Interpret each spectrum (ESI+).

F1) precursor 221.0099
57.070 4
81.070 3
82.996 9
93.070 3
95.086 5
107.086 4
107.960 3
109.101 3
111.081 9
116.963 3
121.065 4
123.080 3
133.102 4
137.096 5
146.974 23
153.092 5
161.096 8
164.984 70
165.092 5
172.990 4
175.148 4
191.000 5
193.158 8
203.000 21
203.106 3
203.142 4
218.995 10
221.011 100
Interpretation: Likely iron adduct ion: FeC6H13O5+. RT 54 s.

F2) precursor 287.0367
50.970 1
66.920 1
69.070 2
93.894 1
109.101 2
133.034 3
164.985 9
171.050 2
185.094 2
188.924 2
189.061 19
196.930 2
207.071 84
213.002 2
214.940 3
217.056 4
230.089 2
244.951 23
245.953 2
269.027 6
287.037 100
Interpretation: Precursor loses HPO3 to 207.071, H3PO4 to 189.061. No formula scored well. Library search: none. RT 55 s.

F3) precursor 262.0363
146.974 3
159.982 4
164.985 15 C4H5O5S+ (loss of C5H7NO)
173.998 1
198.076 2
203.000 2
204.008 6
216.086 1
218.995 6 C7H7O6S+ (loss of C2H5N)
221.011 100 C7H9O6S+ (loss of C2H3N)
234.019 18 C8H10O6S+•
237.006 1
239.021 28
Interpretation: Best ion formula, uncertain: C9H12NO6S+. This scan alone may not settle the call. RT 56 s.

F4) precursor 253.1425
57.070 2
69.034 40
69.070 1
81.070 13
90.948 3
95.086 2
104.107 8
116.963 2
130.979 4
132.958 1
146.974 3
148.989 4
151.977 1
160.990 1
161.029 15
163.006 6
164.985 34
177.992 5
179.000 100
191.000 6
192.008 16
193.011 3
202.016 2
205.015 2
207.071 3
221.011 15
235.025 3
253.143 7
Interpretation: Best ion formula, uncertain: C14H21O4+. This spectrum alone may not be enough to confirm it. Some main peaks are unassigned, so the spectrum may be mixed. RT 56 s.

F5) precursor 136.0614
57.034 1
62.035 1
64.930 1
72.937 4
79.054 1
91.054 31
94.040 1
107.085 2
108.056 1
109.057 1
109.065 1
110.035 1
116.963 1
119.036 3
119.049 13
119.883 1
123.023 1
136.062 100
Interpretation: Ion formula C5H6N5+; adduct and structure open. RT 57 s.

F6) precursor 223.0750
107.085 1
123.023 12 C5H8NaS+ (loss of C5H8O2)
131.002 3
133.007 1
135.023 37 C6H8NaS+ (loss of C4H8O2)
136.076 1
137.039 4 C6H10NaS+ (loss of C4H6O2)
147.023 2
149.013 9
149.039 76 C7H10NaS+ (loss of C3H6O2)
153.034 21 C6H10NaOS+ (loss of C4H6O)
161.039 2
164.985 1
165.055 1
167.023 1
167.049 29 C7H12NaOS+ (loss of C3H4O)
173.039 5
175.054 1
182.951 4
190.065 1
191.049 1
205.039 1
205.065 3
223.075 100 C10H16NaO2S+ precursor
Interpretation: Best ion formula, uncertain: C10H16NaO2S+. This ion alone may not settle the call. RT 59 s.

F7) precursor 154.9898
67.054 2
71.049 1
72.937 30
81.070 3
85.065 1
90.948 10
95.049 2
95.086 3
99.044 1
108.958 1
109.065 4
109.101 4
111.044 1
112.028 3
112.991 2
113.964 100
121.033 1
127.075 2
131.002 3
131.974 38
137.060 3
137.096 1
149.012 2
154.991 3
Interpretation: Reads as inorganic or metal-containing ion. RT 59 s.

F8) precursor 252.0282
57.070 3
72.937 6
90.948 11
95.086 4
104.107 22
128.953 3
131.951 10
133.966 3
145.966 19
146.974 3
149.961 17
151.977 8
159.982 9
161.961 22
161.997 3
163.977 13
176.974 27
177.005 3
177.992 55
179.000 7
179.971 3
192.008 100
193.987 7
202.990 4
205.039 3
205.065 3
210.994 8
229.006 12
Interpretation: Likely iron adduct ion: FeC7H16O6+. RT 60 s.

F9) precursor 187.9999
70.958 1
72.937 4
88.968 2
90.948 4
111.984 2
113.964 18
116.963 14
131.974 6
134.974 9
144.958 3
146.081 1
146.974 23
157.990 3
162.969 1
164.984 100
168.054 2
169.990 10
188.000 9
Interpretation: Reads as inorganic or metal-containing ion. RT 60 s.

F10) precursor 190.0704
56.965 4
57.034 4
75.044 3
84.044 18 C4H6NO+ (loss of C3H6O4)
101.060 4
102.055 18 C4H8NO2+ (loss of C3H4O3)
105.033 2
105.963 4
112.991 8
116.964 2
116.972 5
126.091 4
130.050 100 C5H8NO3+ (loss of C2H4O2)
131.002 29
144.066 4
146.974 4
146.995 2
148.060 18 C5H10NO4+ (loss of C2H2O)
149.012 58
149.953 4
157.975 2
162.989 10
164.984 6
165.987 11
166.985 10
167.023 12
167.055 2
172.061 5 C7H10NO4+ (loss of H2O)
Interpretation: C7H12NO5+; most likely C7H11NO5 as [M+H]+. No structure assigned. This scan alone may not settle the call. RT 62 s.
Possible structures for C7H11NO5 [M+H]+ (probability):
- N-acetyl-dl-glutamic acid, CC(=O)NC(CCC(=O)O)C(=O)O, p=33%
- none of these, p=67%

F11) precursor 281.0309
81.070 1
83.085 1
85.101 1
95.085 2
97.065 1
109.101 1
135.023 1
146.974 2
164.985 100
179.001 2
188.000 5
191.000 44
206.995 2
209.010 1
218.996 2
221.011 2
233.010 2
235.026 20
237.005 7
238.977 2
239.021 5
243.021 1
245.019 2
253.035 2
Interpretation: Precursor loses CH2O2 to 235.026. Tentative formulas, best first: C12H10ClN2O4+, score 0.45. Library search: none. RT 63 s.

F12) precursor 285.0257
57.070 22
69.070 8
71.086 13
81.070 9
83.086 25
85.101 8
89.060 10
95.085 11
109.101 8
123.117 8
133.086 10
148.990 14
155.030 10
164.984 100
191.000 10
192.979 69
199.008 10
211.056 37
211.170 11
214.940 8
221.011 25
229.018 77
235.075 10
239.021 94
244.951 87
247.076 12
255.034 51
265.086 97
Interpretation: Likely iron adduct ion: FeC7H17O8+. This scan alone may not settle the call. RT 63 s.

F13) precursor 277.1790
54.027 2
57.070 7 C4H9+
69.042 2
95.086 3
164.985 39
179.000 4
184.948 34
191.000 4
230.995 3
235.026 14
235.169 100 C15H23O2+ (loss of C2H2O)
249.006 5
277.180 82 C17H25O3+ precursor
Interpretation: Best ion formula, uncertain: C17H25O3+. This scan alone may not settle the call. RT 64 s.

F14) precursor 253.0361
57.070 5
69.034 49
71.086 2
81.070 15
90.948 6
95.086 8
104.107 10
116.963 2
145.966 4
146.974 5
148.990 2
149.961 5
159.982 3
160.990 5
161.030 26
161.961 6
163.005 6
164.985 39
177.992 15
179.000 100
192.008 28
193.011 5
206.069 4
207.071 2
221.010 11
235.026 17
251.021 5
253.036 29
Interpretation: Precursor loses H2O to 235.026, CH4O to 221.010. Small ions: 95.086 C7H11+, 81.070 C6H9+, 69.034 C4H5O+, 57.070 C4H9+. Tentative formulas, best first: C11H10ClN2O3+, score 0.25; C10H10N2O4P+, score 0.14. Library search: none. RT 65 s.

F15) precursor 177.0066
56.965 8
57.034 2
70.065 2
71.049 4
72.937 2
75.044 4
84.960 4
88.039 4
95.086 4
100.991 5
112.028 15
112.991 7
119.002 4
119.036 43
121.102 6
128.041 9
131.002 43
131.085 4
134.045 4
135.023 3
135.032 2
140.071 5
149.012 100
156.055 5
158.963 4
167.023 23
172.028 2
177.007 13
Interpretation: Reads as metal adduct ion. RT 68 s.

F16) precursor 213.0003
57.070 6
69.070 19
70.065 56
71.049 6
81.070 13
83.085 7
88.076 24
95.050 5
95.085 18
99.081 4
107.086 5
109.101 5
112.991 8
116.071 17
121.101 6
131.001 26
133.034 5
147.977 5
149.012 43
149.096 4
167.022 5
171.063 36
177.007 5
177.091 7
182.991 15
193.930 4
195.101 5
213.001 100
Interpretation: Precursor loses CH2O to 182.991. No formula scored well. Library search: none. RT 69 s.

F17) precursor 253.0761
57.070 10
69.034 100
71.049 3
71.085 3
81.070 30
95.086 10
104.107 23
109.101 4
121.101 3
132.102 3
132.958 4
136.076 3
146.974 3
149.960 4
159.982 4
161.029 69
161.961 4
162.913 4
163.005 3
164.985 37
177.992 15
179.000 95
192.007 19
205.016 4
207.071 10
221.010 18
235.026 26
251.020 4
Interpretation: Small ions: 95.086 C7H11+, 69.034 C4H5O+, 57.070 C4H9+. No formula scored well. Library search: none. RT 70 s.

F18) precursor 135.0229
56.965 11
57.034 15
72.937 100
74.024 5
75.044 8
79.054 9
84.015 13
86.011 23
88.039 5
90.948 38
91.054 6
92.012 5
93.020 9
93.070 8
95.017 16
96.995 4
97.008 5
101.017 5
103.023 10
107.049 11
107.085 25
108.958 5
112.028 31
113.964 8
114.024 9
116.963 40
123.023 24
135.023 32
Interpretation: Small ions: 75.044 C3H7O2+, 74.024 C2H4NO2+, 57.034 C3H5O+. No formula scored well. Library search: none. RT 72 s.

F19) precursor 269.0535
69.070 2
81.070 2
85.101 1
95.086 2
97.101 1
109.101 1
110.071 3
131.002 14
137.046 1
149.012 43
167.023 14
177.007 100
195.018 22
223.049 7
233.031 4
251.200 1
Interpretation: Reads as metal adduct ion. RT 73 s.

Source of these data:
Organism or sample type: Nasua nasua
Mass spectrometer: Q Exactive
Sample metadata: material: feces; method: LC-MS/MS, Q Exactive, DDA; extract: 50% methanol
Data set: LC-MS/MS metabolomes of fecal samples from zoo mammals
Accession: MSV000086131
